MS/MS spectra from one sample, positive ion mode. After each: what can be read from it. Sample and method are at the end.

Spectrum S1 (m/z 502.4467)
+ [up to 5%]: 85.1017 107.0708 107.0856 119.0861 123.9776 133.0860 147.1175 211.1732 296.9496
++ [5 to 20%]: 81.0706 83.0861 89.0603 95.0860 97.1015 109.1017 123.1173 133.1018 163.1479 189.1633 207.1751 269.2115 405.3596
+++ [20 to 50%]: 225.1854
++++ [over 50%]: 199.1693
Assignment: Ion formula probably C29H60NO5+. RT 12.8 min.
Assigned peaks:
- m/z 405.3596 C23H49O5+ (C6H11N lost)
- m/z 269.2115 C16H29O3+
- m/z 225.1854 C14H25O2+
- m/z 207.1751 C14H23O+
- m/z 199.1693 C12H23O2+
- m/z 163.1479 C12H19+
- m/z 147.1175 C11H15+
- m/z 123.1173 C9H15+
- m/z 119.0861 C9H11+
- m/z 109.1017 C8H13+
- m/z 107.0856 C8H11+
- m/z 107.0708 C4H11O3+
- m/z 97.1015 C7H13+
- m/z 95.0860 C7H11+
- m/z 85.1017 C6H13+
- m/z 83.0861 C6H11+
- m/z 81.0706 C6H9+

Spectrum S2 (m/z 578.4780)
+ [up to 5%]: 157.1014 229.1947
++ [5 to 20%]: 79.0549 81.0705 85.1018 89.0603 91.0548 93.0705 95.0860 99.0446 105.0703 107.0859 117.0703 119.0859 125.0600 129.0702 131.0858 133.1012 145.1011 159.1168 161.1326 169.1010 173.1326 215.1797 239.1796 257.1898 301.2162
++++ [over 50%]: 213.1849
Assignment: Ion formula probably C35H64NO5+. RT 13.0 min.
Assigned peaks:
- m/z 301.2162 C20H29O2+
- m/z 239.1796 C18H23+
- m/z 215.1797 C16H23+
- m/z 213.1849 C13H25O2+
- m/z 173.1326 C13H17+
- m/z 169.1010 C13H13+
- m/z 161.1326 C12H17+
- m/z 159.1168 C12H15+
- m/z 157.1014 C12H13+
- m/z 131.0858 C10H11+
- m/z 129.0702 C10H9+
- m/z 125.0600 C7H9O2+
- m/z 119.0859 C9H11+
- m/z 117.0703 C9H9+
- m/z 107.0859 C8H11+
- m/z 105.0703 C8H9+
- m/z 99.0446 C5H7O2+
- m/z 95.0860 C7H11+
- m/z 93.0705 C7H9+
- m/z 91.0548 C7H7+
- m/z 85.1018 C6H13+
- m/z 81.0705 C6H9+
- m/z 79.0549 C6H7+

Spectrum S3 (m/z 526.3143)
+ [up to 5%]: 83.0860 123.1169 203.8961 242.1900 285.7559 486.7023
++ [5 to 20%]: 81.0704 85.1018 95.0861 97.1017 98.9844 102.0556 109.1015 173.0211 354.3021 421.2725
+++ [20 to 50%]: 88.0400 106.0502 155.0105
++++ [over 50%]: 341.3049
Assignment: The ion is C24H49NO9P+. RT 13.1 min.
Assigned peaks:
- m/z 421.2725 C21H42O6P+
- m/z 354.3021 C21H40NO3+
- m/z 173.0211 C3H10O6P+
- m/z 155.0105 C3H8O5P+
- m/z 123.1169 C9H15+
- m/z 109.1015 C8H13+
- m/z 106.0502 C3H8NO3+
- m/z 102.0556 C4H8NO2+
- m/z 98.9844 H4O4P+
- m/z 97.1017 C7H13+
- m/z 95.0861 C7H11+
- m/z 88.0400 C3H6NO2+
- m/z 85.1018 C6H13+
- m/z 83.0860 C6H11+
- m/z 81.0704 C6H9+

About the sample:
Source given for the study: environmental samples
Instrument: Q Exactive
Preparation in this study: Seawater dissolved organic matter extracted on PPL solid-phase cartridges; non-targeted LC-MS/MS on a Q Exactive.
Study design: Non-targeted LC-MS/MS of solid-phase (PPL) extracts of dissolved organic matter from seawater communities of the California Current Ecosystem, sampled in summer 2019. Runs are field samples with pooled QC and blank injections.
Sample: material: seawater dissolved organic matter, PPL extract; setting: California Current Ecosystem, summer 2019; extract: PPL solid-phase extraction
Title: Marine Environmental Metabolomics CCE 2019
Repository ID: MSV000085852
